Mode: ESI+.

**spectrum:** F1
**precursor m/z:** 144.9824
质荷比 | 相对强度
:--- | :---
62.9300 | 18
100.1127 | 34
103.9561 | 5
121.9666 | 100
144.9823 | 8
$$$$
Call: Likely inorganic or metal-containing ion. This scan alone may not settle the call. Estimated probability 0.71. Observed at 6.9 min.

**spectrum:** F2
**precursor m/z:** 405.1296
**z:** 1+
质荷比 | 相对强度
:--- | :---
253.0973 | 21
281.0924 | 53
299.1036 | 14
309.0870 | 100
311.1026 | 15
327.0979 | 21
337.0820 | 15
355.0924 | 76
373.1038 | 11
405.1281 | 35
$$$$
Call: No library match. Candidate ion formulas, none certain: C19H21N2O8+ (score 0.70, explains 93%); C20H25N2O3S2+ (score 0.27, explains 93%). If right, neutral C19H20N2O8, [M+H]+. Under C19H21N2O8+: peaks explained: 373.1038 C18H17N2O7+, 355.0924 C18H15N2O6+, 337.0820 C18H13N2O5+, 327.0979 C17H15N2O5+, 311.1026 C17H15N2O4+, 309.0870 C17H13N2O4+, 299.1036 C16H15N2O4+, 281.0924 C16H13N2O3+, 253.0973 C15H13N2O2+. Losses from the precursor: CH4O to 373.1038. Observed at 6.9 min.

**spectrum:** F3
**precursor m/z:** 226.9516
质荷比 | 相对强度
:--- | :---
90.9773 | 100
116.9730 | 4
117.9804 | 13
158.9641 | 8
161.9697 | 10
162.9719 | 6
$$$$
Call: Likely inorganic or metal-containing ion. Estimated probability 0.80. Observed at 6.8 min.

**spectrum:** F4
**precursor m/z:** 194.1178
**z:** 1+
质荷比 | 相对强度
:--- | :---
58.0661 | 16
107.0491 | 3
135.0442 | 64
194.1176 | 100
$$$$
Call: C11H16NO2+; most likely C11H16NO2 as [M]+. No structure assigned. Estimated probability 0.88. Observed at 6.8 min.
Structure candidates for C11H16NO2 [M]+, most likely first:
(4-carboxyphenyl)methyl-trimethylazanium, C[N+](C)(C)Cc1ccc(C(=O)O)cc1: 0.57
(3-carboxyphenyl)methyl-trimethylazanium, C[N+](C)(C)Cc1cccc(C(=O)O)c1: 0.06
not listed: 0.37
Fragment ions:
194.1176 precursor
135.0442 C8H7O2+ (C3H9N lost)
107.0491 C7H7O+ (C4H9NO lost)
58.0661 C3H8N+ (C8H8O2 lost)

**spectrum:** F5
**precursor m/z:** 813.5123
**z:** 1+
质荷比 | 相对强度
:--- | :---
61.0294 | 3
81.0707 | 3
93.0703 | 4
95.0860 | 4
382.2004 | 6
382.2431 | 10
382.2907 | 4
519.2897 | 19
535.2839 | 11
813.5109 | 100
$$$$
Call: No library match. No formula scored well. Low-mass fragments fit 95.0860 C7H11+, 93.0703 C7H9+, 81.0707 C6H9+, 61.0294 C2H5O2+. Observed at 6.8 min.

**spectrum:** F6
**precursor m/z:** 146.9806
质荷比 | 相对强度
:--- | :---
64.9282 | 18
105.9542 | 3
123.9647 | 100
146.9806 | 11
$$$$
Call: Probably not a sample metabolite as such: magnesium adduct ion, MgC2H4N2O2Cl+. Estimated probability 0.69. Observed at 7.0 min.

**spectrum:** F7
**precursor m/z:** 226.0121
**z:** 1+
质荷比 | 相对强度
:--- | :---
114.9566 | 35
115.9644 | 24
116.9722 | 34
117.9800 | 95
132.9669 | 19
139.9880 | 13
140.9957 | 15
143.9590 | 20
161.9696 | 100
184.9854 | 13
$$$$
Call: Likely inorganic or metal-containing ion. Estimated probability 0.80. Observed at 6.8 min.

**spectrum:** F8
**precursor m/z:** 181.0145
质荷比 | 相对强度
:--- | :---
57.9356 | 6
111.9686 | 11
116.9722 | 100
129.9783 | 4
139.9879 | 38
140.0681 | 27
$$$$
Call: Likely inorganic or metal-containing ion. Estimated probability 0.80. Observed at 6.8 min.

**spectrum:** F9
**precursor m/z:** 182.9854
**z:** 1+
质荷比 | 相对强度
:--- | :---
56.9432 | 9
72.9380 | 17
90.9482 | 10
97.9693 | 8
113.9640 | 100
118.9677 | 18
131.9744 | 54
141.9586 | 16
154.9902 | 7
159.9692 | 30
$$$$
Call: Likely inorganic or metal-containing ion. Estimated probability 0.80. Observed at 6.7 min.

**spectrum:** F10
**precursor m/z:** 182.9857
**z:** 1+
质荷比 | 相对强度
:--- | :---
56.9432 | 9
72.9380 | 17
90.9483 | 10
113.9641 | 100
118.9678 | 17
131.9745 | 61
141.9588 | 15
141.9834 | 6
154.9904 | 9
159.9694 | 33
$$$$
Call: Likely inorganic or metal-containing ion. Estimated probability 0.80. Observed at 6.9 min.

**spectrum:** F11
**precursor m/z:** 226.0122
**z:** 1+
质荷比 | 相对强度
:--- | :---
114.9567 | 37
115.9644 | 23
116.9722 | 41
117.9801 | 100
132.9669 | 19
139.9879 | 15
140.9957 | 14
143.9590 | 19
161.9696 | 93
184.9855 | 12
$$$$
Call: Likely inorganic or metal-containing ion. Estimated probability 0.80. Observed at 6.8 min.

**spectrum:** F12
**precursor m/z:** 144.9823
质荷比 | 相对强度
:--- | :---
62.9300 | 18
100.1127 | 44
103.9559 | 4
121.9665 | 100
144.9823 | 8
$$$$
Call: Likely inorganic or metal-containing ion. This scan alone may not settle the call. Estimated probability 0.68. Observed at 6.7 min.

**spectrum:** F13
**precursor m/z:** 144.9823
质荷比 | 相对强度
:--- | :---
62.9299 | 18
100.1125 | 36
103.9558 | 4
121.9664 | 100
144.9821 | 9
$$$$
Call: Likely inorganic or metal-containing ion. Estimated probability 0.80. Observed at 6.8 min.

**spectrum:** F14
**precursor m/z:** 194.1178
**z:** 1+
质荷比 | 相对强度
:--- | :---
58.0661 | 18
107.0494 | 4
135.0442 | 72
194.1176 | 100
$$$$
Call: C11H16NO2+; most likely C11H16NO2 as [M]+. No structure assigned. Estimated probability 0.88. Observed at 6.8 min.
Structure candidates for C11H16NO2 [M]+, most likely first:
(4-carboxyphenyl)methyl-trimethylazanium, C[N+](C)(C)Cc1ccc(C(=O)O)cc1: 0.57
(3-carboxyphenyl)methyl-trimethylazanium, C[N+](C)(C)Cc1cccc(C(=O)O)c1: 0.06
not listed: 0.37
Fragment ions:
194.1176 precursor
135.0442 C8H7O2+ (C3H9N lost)
107.0494 C7H7O+ (C4H9NO lost)
58.0661 C3H8N+ (C8H8O2 lost)

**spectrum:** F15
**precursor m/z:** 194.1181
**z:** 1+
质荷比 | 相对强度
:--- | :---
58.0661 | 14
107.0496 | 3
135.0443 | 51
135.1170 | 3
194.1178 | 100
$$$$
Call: C11H16NO2+; most likely C11H16NO2 as [M]+. No structure assigned. Estimated probability 0.88. Observed at 6.9 min.
Structure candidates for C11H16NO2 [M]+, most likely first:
(4-carboxyphenyl)methyl-trimethylazanium, C[N+](C)(C)Cc1ccc(C(=O)O)cc1: 0.57
(3-carboxyphenyl)methyl-trimethylazanium, C[N+](C)(C)Cc1cccc(C(=O)O)c1: 0.06
not listed: 0.37
Fragment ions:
194.1178 precursor
135.1170 C10H15+ (CHNO2 lost)
135.0443 C8H7O2+ (C3H9N lost)
107.0496 C7H7O+ (C4H9NO lost)
58.0661 C3H8N+ (C8H8O2 lost)

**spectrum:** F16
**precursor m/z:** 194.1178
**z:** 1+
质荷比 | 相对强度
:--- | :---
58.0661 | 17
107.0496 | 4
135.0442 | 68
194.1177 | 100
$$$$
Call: C11H16NO2+; most likely C11H16NO2 as [M]+. No structure assigned. Estimated probability 0.88. Observed at 6.7 min.
Structure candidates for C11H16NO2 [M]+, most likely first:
(4-carboxyphenyl)methyl-trimethylazanium, C[N+](C)(C)Cc1ccc(C(=O)O)cc1: 0.57
(3-carboxyphenyl)methyl-trimethylazanium, C[N+](C)(C)Cc1cccc(C(=O)O)c1: 0.06
not listed: 0.37
Fragment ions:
194.1177 precursor
135.0442 C8H7O2+ (C3H9N lost)
107.0496 C7H7O+ (C4H9NO lost)
58.0661 C3H8N+ (C8H8O2 lost)

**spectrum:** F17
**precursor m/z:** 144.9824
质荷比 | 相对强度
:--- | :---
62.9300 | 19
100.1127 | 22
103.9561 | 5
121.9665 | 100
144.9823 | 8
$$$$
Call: Likely inorganic or metal-containing ion. Estimated probability 0.80. Observed at 7.0 min.

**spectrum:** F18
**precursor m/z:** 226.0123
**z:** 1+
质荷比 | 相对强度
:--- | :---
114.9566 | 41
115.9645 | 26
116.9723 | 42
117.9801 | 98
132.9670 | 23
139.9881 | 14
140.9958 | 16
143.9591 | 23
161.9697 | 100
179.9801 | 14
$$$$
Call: Likely inorganic or metal-containing ion. Estimated probability 0.80. Observed at 6.7 min.

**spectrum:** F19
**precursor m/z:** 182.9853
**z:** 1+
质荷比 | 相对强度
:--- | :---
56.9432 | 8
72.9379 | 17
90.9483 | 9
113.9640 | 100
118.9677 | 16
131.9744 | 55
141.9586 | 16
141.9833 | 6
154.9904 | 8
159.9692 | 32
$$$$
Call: Likely inorganic or metal-containing ion. Estimated probability 0.80. Observed at 6.8 min.

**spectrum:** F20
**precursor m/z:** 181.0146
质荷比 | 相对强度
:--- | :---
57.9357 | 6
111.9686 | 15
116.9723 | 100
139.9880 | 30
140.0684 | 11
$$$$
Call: Likely inorganic or metal-containing ion. Estimated probability 0.80. Observed at 6.7 min.

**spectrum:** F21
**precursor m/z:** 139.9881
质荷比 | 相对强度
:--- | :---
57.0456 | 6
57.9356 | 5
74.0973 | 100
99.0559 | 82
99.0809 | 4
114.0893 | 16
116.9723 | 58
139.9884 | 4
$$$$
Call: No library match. No formula scored well. Observed at 6.8 min.

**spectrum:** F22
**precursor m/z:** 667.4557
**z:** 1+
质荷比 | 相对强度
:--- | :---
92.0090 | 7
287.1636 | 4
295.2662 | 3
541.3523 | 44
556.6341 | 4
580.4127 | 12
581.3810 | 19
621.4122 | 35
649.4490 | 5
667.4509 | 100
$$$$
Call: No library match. Candidate ion formulas, none certain: C34H68O10P+ (score 0.36, explains 76%); C41H63O7+ (score 0.34, explains 76%); C39H64NaO7+ (score 0.22, explains 76%). Losses from the precursor: H2O to 649.4490, C2H6O to 621.4122. Observed at 6.9 min.

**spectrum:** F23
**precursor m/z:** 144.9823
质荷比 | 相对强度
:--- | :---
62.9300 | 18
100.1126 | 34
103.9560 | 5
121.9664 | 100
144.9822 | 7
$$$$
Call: Likely inorganic or metal-containing ion. Estimated probability 0.80. Observed at 6.8 min.

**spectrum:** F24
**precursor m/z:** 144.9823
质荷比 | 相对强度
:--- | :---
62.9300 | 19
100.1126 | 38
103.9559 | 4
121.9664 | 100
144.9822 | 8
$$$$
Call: Likely inorganic or metal-containing ion. This scan alone may not settle the call. Estimated probability 0.65. Observed at 6.8 min.

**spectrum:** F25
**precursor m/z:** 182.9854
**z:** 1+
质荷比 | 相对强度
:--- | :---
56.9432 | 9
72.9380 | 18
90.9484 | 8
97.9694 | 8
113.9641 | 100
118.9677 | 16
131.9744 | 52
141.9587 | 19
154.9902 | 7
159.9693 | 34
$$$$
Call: Likely inorganic or metal-containing ion. Estimated probability 0.80. Observed at 6.7 min.

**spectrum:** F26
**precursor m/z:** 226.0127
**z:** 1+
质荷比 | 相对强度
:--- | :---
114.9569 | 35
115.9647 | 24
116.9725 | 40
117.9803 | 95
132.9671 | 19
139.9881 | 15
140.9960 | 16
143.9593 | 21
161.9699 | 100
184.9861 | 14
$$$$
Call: Likely inorganic or metal-containing ion. Estimated probability 0.80. Observed at 6.9 min.

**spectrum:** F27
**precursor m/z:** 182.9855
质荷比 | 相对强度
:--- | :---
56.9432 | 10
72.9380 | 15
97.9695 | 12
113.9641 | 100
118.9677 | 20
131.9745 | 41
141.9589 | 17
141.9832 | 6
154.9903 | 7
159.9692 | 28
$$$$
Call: Likely inorganic or metal-containing ion. Estimated probability 0.80. Observed at 7.0 min.

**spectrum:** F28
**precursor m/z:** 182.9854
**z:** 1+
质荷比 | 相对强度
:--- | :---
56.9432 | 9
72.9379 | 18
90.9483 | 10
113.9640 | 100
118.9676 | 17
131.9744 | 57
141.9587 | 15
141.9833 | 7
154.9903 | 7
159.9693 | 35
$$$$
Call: Likely inorganic or metal-containing ion. Estimated probability 0.80. Observed at 6.8 min.

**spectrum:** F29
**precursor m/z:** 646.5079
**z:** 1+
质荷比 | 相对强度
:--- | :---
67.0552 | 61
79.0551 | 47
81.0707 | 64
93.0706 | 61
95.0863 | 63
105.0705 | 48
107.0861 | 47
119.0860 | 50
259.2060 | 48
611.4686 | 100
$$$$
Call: Best ion formula, uncertain: C39H68NO6+. Observed at 6.9 min.
Fragment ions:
611.4686 C39H63O5+ (H2O + NH3 lost)
259.2060 C18H27O+
119.0860 C9H11+
107.0861 C8H11+
105.0705 C8H9+
95.0863 C7H11+
93.0706 C7H9+
81.0707 C6H9+
79.0551 C6H7+
67.0552 C5H7+

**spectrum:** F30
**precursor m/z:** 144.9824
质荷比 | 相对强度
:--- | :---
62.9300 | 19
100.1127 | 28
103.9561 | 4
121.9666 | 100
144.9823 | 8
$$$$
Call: Likely inorganic or metal-containing ion. Estimated probability 0.80. Observed at 6.9 min.

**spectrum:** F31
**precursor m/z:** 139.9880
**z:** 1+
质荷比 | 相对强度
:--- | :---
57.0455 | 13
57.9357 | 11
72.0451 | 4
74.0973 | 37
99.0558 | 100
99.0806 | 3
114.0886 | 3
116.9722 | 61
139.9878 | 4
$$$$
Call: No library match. No formula scored well. Observed at 6.8 min.

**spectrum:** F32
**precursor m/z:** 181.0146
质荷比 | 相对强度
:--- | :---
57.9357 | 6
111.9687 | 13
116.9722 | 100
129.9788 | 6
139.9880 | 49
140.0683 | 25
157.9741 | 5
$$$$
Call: Likely inorganic or metal-containing ion. Estimated probability 0.80. Observed at 6.8 min.

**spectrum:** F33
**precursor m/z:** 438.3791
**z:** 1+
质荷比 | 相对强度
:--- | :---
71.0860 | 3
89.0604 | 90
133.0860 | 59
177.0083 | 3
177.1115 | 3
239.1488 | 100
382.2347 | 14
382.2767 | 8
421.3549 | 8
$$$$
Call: C23H52NO6+; most likely C23H48O6 as [M+NH4]+. No structure assigned. Estimated probability 0.88. Observed at 6.8 min.
Structure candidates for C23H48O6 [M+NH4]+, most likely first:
2-[2-[2-[2-(2-tridecoxyethoxy)ethoxy]ethoxy]ethoxy]ethanol, CCCCCCCCCCCCCOCCOCCOCCOCCOCCO: 0.13
CCCCCCCCCCCC(C)OCCOCCOCCOCCOCCO (in silico): 0.08
CCCCCCCC(CCCCC)OCCOCCOCCOCCOCCO: 0.03
not listed: 0.76
Fragment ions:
421.3549 C23H49O6+ (NH3 lost)
239.1488 C10H23O6+ (C13H29N lost)

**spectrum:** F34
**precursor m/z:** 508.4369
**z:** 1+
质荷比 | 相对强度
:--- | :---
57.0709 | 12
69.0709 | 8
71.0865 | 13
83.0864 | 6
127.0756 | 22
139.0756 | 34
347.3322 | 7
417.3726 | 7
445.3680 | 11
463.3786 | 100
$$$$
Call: Best ion formula, uncertain: C31H58NO4+. Estimated probability 0.83. Observed at 7.0 min.
Fragment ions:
463.3786 C29H51O4+ (C2H7N lost)
445.3680 C29H49O3+ (C2H9NO lost)
417.3726 C28H49O2+ (C3H9NO2 lost)
347.3322 C24H43O+ (C7H15NO3 lost)
139.0756 C8H11O2+
127.0756 C7H11O2+
83.0864 C6H11+
71.0865 C5H11+
69.0709 C5H9+
57.0709 C4H9+

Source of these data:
Source: Globba schomburgkii
Mass spectrometer: Q Exactive
Sample metadata: method: Q Exactive, reverse phase C18, ESI positive; material: leaves; extract: ethyl acetate (100%)
Study: sdiv ecometabolomics toydataset
